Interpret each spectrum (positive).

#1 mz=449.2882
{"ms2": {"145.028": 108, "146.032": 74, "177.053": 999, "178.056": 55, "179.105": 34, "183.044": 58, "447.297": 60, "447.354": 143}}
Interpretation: Ion formula probably C26H41O6+. Estimated probability 0.59. RT = 550 s.
Fragment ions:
  183.044 C12H7O2+
  177.053 C10H9O3+
  145.028 C9H5O2+
Chance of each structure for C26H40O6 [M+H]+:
  16-feruloyloxypalmitic acid, COc1cc(C=CC(=O)OCCCCCCCCCCCCCCCC(=O)O)ccc1O: 0.38
  something else: 0.62

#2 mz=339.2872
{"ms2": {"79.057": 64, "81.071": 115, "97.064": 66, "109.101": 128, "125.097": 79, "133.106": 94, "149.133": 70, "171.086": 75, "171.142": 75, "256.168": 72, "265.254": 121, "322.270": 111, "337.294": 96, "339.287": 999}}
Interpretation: Ion formula C21H39O3+; adduct and structure open. A better scan would help confirm this. RT = 580 s

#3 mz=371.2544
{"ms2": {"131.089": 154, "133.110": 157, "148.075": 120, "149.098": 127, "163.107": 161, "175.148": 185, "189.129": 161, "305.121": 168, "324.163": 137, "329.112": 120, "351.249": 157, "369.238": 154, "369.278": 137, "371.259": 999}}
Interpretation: Ion formula probably C24H35O3+. A better scan would help confirm this. Much of the strong signal is not assigned to this ion. RT = 441 s

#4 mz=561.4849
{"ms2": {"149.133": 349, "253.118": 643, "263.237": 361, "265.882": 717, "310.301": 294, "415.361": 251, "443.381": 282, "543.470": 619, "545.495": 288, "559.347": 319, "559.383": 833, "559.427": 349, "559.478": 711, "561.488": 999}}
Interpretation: Ion formula probably C36H65O4+. A better scan would help confirm this. RT = 752 s

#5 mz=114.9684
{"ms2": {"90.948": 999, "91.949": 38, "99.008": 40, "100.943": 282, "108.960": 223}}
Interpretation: Likely inorganic or metal-containing ion. Estimated probability 0.80. RT = 899 s

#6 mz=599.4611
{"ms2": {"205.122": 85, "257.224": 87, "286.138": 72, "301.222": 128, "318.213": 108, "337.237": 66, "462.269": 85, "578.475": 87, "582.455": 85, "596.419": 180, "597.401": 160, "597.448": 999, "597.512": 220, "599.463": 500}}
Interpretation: Ion formula probably C38H61O5+. What was isolated is the M+2 isotope of that ion. Estimated probability 0.51. RT = 674 s

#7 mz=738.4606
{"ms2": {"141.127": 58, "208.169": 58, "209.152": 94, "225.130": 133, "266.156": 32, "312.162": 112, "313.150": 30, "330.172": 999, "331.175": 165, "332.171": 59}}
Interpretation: Formula candidates: C36H68NO14+ (score 0.14, explains 95%); C43H64NO9+ (score 0.13, explains 95%). RT = 297 s

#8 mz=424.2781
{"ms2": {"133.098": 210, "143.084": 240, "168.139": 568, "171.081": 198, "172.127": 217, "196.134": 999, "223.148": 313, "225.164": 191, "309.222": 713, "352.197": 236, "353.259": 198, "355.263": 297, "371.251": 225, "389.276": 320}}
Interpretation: Fragments with one fitting formula: 168.139 C10H18NO+. RT = 285 s

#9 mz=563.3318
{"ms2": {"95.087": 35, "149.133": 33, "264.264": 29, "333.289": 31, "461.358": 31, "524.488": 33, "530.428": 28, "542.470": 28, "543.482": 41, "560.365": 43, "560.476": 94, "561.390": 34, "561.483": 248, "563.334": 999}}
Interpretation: Fragments with one fitting formula: 149.133 C11H17+. RT = 693 s

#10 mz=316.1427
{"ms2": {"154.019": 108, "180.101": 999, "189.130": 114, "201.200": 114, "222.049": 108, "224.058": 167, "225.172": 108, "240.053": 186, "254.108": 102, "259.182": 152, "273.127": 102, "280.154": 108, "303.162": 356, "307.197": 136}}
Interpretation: Unknown. RT = 350 s

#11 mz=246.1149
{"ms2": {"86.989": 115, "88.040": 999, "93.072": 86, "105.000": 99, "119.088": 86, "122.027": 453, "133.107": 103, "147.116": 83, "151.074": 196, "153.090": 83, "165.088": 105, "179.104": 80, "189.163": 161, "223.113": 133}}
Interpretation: Fragments with one fitting formula: 88.040 C3H6NO2+. Formula candidates: C11H20NO3S+ (score 0.42, explains 82%). RT = 275 s

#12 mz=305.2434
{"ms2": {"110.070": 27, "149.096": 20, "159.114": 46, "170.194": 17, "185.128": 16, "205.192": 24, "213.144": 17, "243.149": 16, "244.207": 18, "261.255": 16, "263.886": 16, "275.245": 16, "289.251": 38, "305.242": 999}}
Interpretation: Ion formula C18H34NaO2+; adduct and structure open. This ion alone may not settle the call. RT = 629 s

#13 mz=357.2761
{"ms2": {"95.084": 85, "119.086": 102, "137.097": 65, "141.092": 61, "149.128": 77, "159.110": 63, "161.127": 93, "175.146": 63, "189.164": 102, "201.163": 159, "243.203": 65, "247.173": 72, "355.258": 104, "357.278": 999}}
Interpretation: Ion formula C24H37O2+; adduct and structure open. A better scan would help confirm this. RT = 326 s

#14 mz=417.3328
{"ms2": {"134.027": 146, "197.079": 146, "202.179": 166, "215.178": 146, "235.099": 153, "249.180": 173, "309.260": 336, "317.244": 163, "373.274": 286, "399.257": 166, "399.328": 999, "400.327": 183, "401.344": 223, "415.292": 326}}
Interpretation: Ion formula C27H45O3+; adduct and structure open. A better scan would help confirm this. RT = 483 s

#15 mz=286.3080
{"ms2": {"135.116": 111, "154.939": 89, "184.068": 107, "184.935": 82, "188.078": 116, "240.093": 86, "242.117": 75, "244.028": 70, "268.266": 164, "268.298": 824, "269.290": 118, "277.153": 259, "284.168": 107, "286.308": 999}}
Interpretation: Ion formula probably C18H40NO+. A better scan would help confirm this. RT = 456 s

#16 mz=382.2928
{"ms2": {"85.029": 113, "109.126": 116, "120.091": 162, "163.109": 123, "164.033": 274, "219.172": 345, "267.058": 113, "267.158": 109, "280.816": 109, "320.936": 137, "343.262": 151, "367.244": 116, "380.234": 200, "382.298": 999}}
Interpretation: Fragments with one fitting formula: 85.029 C4H5O2+. RT = 373 s

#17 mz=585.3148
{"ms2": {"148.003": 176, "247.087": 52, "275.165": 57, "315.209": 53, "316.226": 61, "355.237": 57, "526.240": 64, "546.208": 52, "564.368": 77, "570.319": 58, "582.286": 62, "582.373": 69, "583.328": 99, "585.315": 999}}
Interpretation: Mass differences fit C3H9N to 526.240. RT = 309 s

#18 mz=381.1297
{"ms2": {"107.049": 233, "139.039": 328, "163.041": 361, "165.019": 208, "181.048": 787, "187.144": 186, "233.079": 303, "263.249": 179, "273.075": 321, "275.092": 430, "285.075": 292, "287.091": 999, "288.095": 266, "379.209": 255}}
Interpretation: Formula candidates: C17H21N2O8+ (score 0.18, explains 77%). RT = 353 s

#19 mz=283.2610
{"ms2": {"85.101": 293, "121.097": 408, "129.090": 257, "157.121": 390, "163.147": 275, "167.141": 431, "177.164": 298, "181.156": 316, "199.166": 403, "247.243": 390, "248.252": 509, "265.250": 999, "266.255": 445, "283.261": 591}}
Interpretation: Ion formula probably C18H35O2+. RT = 628 s

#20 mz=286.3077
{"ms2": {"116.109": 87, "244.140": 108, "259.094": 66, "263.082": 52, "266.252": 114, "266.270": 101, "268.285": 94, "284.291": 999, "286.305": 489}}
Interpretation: Ion formula C18H40NO+; adduct and structure open. A better scan would help confirm this. Much of the strong signal is not assigned to this ion. RT = 623 s

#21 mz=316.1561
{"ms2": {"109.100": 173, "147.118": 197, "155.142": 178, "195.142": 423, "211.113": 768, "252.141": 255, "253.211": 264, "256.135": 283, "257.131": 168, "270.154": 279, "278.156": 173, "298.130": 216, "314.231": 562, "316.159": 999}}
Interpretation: Mass differences fit C2H4O2 to 256.135, CH2O2 + H2O to 252.141. RT = 271 s

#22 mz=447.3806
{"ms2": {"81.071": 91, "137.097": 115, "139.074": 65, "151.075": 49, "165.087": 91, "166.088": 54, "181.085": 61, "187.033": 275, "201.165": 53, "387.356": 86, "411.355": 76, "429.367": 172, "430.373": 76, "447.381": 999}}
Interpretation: Ion formula probably C29H51O3+. RT = 686 s

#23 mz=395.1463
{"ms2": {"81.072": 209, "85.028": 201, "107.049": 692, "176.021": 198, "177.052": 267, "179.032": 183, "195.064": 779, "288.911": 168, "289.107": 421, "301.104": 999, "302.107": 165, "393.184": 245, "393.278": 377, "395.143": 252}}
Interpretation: Fragments with one fitting formula: 85.028 C4H5O2+. RT = 389 s

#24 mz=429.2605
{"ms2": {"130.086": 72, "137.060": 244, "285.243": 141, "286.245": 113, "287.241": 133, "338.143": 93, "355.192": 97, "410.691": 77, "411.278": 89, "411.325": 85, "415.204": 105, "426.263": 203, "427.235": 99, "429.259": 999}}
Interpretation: Ion formula C24H38NaO5+; adduct and structure open. This ion alone may not settle the call. RT = 392 s

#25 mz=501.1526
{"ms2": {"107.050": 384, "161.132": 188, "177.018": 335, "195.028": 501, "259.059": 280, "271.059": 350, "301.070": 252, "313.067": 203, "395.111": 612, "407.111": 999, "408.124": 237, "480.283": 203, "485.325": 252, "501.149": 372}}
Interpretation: Ion formula probably C29H25O8+. A better scan would help confirm this. RT = 357 s

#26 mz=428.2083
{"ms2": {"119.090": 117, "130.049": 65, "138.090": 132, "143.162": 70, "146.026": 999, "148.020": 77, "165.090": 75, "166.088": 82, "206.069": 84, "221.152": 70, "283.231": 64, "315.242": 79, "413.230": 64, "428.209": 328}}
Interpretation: Formula candidates: C21H34NO6S+ (score 0.09, explains 75%). RT = 231 s

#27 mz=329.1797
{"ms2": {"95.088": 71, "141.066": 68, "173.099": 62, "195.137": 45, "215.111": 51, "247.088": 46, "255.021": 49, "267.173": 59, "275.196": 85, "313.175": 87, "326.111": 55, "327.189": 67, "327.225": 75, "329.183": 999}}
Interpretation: Ion formula probably C17H26N2NaO3+. This ion alone may not settle the call. RT = 258 s

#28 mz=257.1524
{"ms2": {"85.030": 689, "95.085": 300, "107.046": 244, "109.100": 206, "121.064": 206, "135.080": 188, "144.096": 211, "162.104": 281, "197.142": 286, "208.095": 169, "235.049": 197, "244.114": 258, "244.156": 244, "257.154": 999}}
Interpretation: Fragments with one fitting formula: 85.030 C4H5O2+. RT = 286 s

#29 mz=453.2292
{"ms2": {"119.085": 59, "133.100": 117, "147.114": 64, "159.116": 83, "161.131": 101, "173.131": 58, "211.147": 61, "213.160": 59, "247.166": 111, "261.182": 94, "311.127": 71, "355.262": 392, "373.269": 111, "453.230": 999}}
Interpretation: Ion formula probably C24H37O6S+. Estimated probability 0.57. RT = 271 s.
Fragment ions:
  453.230 C24H37O6S+ (precursor)
  373.269 C24H37O3+ (SO3 lost)
  355.262 C24H35O2+ (H2O4S lost)
  311.127 C16H23O4S+
  261.182 C17H25O2+
  247.166 C16H23O2+
  213.160 C16H21+
  211.147 C16H19+
  173.131 C13H17+
  161.131 C12H17+
  159.116 C12H15+
  147.114 C11H15+
  133.100 C10H13+
  119.085 C9H11+

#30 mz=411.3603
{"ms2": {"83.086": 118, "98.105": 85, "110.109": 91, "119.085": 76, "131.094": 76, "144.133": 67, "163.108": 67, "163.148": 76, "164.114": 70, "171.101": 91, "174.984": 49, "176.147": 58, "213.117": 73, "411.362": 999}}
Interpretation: Ion formula probably C29H47O+. A better scan would help confirm this. RT = 805 s

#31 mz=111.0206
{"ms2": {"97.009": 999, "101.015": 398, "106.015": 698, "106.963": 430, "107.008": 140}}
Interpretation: Ion formula probably C2H8O3P+. Much of the strong signal is not assigned to this ion. RT = 801 s

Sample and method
Species: Mus musculus
Mass spectrometer: maXis
Sample: strain: C57Bl/6; extract: ethanol-water (9:1); treatment: high-fat diet; health: FVB, NASH driven HCC; method: reverse phase C18, ESI positive, maXis Impact HD; material: feces; antibiotics: none; time: 5 months
Project: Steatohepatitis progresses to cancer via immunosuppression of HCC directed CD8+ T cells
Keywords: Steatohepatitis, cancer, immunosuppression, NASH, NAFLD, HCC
